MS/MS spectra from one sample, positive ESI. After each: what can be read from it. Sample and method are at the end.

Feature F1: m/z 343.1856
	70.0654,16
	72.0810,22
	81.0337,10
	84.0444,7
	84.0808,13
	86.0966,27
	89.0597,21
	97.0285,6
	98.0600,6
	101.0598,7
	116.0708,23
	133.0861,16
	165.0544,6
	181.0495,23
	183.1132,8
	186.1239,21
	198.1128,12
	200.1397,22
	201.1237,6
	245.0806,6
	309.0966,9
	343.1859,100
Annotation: Tentative composition C16H27N2O6+. Another ion of the same compound would help confirm this. RT = 2.1 min

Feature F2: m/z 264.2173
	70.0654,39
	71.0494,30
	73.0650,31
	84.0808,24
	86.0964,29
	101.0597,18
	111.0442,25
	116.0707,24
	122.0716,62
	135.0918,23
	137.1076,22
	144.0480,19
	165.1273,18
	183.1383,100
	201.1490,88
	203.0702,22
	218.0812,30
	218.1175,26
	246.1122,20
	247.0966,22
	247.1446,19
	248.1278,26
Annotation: Tentative composition C13H30NO4+. This scan alone may not settle the call. RT = 2.3 min

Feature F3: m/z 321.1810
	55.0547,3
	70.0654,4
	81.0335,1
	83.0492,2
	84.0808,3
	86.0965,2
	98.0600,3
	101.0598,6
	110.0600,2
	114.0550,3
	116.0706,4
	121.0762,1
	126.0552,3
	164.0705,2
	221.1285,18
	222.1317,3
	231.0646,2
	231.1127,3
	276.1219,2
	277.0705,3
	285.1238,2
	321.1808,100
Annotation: Fragments with one fitting formula: 116.0706 C5H10NO2+, 101.0598 C5H9O2+, 98.0600 C5H8NO+, 70.0654 C4H8N+, 55.0547 C4H7+. Formula candidates: C17H25N2O4+ (83% of fragment height). RT = 2.3 min

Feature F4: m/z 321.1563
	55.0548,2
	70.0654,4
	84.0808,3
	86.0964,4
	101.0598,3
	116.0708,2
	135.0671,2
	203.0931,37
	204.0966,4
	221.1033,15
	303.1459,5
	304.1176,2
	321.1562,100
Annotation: Precursor loses H2O to 303.1459. Formula candidates: C15H21N4O4+ (92% of fragment height). If right, neutral C15H20N4O4, [M+H]+. Assuming C15H21N4O4+: assigned ions: 303.1459 C15H19N4O3+, 221.1033 C10H13N4O2+, 203.0931 C10H11N4O+, 86.0964 C5H12N+. RT = 2.2 min

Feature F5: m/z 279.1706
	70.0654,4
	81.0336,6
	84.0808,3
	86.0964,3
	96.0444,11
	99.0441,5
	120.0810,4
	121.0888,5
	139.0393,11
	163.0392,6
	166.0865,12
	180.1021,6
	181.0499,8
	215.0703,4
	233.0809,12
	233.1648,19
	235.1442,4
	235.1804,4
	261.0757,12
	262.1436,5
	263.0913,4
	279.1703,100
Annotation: Precursor loses NH3 to 262.1436, CO2 to 235.1804, CH2O2 to 233.1648. Tentative composition C15H23N2O3+. RT = 2.2 min

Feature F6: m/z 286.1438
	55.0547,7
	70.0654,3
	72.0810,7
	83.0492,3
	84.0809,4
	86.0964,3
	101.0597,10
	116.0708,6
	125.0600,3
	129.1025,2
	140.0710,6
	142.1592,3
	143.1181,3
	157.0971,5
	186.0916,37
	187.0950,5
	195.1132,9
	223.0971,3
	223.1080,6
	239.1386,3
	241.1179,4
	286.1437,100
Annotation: C17H20NO3+; most likely C17H19NO3 as [M+H]+. No structure assigned. RT = 2.2 min

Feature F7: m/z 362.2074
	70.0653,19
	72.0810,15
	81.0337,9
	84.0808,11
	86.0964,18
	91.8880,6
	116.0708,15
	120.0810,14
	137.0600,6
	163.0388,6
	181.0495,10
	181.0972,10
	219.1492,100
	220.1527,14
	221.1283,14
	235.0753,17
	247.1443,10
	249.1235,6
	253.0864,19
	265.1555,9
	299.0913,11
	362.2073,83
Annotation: Peaks explained: 219.1492 C13H19N2O+, 116.0708 C5H10NO2+, 86.0964 C5H12N+, 70.0653 C4H8N+. Tentative composition C19H28N3O4+. RT = 2.3 min.
Candidates for C19H27N3O4 [M+H]+, with the chance of each: Phe-Val-Pro, CC(C)C(NC(=O)C(N)Cc1ccccc1)C(=O)N1CCCC1C(=O)O: 0.06 | Val-Phe-Pro, CC(C)C(N)C(=O)NC(Cc1ccccc1)C(=O)N1CCCC1C(=O)O: 0.05 | something else: 0.89

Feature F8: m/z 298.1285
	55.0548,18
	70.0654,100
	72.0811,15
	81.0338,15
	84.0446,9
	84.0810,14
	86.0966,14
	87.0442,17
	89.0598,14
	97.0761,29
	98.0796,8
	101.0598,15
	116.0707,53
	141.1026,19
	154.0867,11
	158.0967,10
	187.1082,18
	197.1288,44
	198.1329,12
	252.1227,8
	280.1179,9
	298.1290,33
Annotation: Tentative composition C14H20NO6+. RT = 2.1 min

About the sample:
Organism or sample type: Homo sapiens
Mass spectrometer: Q Exactive
Method: positive mode, Q Exactive
Material: stool
Clinical group: schizophrenia
Dataset: Schizophrenia and aging study
Accession: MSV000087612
